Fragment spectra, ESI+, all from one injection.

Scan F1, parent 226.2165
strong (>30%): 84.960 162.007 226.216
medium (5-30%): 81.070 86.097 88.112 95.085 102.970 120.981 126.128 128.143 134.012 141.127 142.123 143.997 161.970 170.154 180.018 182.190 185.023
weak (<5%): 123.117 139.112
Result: Best ion formula, uncertain: C14H28NO+. Another ion of the same compound would help confirm this. Much of the strong signal is not assigned to this ion. Eluted at 6.3 min.

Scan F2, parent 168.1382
strong (>30%): 86.060 [C4H8NO+] 168.138 [C10H18NO+ precursor]
medium (5-30%): 83.086 [C6H11+] 84.960 85.963 102.970
weak (<5%): 103.974 120.981 121.984 126.055 143.997 145.001
Result: Likely formula C10H17NO ([M+H]+, ion C10H18NO+). (p = 0.74). Eluted at 6.3 min.
Candidates for C10H17NO [M+H]+, with the chance of each: 12% 1-Cyclohexylpyrrolidin-2-one, O=C1CCCN1C1CCCCC1 | 88% none of these

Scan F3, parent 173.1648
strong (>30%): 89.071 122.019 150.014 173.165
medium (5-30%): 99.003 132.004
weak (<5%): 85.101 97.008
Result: Likely formula C9H20N2O ([M+H]+, ion C9H21N2O+). Much of the strong signal is not assigned to this ion. Eluted at 6.4 min.

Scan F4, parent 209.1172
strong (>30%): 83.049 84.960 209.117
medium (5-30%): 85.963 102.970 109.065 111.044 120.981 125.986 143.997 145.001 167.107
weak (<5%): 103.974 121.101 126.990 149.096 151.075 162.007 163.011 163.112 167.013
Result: Ion formula C12H17O3+; adduct and structure open. Much of the strong signal is not assigned to this ion. Eluted at 6.6 min.

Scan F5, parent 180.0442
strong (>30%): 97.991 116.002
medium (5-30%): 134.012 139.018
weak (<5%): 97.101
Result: Probably not a sample metabolite as such: calcium adduct ion, CaC6H10N3O+. (p = 0.90). Eluted at 6.6 min.

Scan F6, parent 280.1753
strong (>30%): 101.023 [C4H5O3+] 159.065 173.081 191.091 [C8H15O5+] 263.149 [C12H23O6+]
medium (5-30%): 91.075 [C4H11O2+] 119.034 [C4H7O4+] 219.057 220.061 231.123 [C11H19O5+]
Result: Likely formula C12H22O6 ([M+NH4]+, ion C12H26NO6+). (p = 0.99). Eluted at 6.6 min.
Candidates for C12H22O6 [M+NH4]+, with the chance of each: 15% bis(2-methoxypropyl) butanedioate, COC(C)COC(=O)CCC(=O)OCC(C)OC | 13% bis(3-methoxypropyl) butanedioate, COCCCOC(=O)CCC(=O)OCCCOC (in silico) | 3% bis(2-methoxypropyl) 2-methylpropanedioate, COC(C)COC(=O)C(C)C(=O)OCC(C)OC | 3% bis(1-methoxypropan-2-yl) butanedioate, COCC(C)OC(=O)CCC(=O)OC(C)COC (in silico) | 66% none of these

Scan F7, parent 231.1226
strong (>30%): 101.023 [C4H5O3+] 159.065 [C7H11O4+] 213.168
medium (5-30%): 113.059 [C6H9O2+] 141.054 [C7H9O3+] 150.136 167.162 231.122 [C11H19O5+ precursor]
weak (<5%): 83.085 91.914 93.070 94.074 107.085 139.074 149.132 185.134 189.090 195.157 213.091
Result: Best ion formula, uncertain: C11H19O5+. (p = 0.54). Eluted at 6.7 min.

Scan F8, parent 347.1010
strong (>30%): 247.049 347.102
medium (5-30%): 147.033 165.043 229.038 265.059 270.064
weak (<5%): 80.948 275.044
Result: Probably not a sample metabolite as such: calcium adduct ion, CaC13H23O8+. (p = 0.56). Eluted at 6.7 min.

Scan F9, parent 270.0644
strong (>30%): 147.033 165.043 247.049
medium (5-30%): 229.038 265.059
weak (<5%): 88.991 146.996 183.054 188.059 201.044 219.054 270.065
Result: Probably not a sample metabolite as such: calcium adduct ion, CaC10H16NO5+. (p = 0.81). Eluted at 6.7 min.

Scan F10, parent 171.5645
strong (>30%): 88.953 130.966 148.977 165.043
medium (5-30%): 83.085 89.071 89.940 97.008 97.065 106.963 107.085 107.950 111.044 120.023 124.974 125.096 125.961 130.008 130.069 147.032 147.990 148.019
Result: No formula scored well. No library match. Eluted at 6.7 min.

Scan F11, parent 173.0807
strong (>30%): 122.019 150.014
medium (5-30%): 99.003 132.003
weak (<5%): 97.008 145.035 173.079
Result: Best ion formula, uncertain: C8H13O4+. Another ion of the same compound would help confirm this. Much of the strong signal is not assigned to this ion. Eluted at 6.7 min.

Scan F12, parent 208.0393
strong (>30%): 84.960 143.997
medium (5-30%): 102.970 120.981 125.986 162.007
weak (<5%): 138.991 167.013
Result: Probably not a sample metabolite as such: calcium adduct ion, CaC7H10N3O2+. (p = 0.80). Eluted at 6.8 min.

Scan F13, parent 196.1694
strong (>30%): 140.107 [C8H14NO+] 196.169 [C12H22NO+ precursor]
medium (5-30%): 84.044 [C4H6NO+] 113.964
weak (<5%): 131.974
Result: Likely formula C12H21NO ([M+H]+, ion C12H22NO+). (p = 0.77). Eluted at 6.8 min.

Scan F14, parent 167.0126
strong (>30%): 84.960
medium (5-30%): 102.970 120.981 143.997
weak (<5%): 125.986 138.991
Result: Reads as inorganic or metal-containing ion. (p = 0.80). Eluted at 6.8 min.

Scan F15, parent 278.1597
strong (>30%): 117.018 [C4H5O4+] 189.076 [C8H13O5+] 261.133 [C12H21O6+]
medium (5-30%): 99.007 [C4H3O3+] 157.049 158.053
weak (<5%): 91.075 [C4H11O2+] 113.128 134.052 143.118 171.065 213.923 216.223 260.037 261.021
Result: Likely formula C12H20O6 ([M+NH4]+, ion C12H24NO6+). (p = 0.86). Eluted at 6.8 min.

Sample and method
Source given for the study: environmental samples
MS platform: Q Exactive
Preparation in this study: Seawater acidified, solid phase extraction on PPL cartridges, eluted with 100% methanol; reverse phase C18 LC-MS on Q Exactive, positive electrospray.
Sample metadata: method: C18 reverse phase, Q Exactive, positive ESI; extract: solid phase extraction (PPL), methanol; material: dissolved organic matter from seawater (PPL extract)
Dataset: Lab ETNP 2017 and 2018
MassIVE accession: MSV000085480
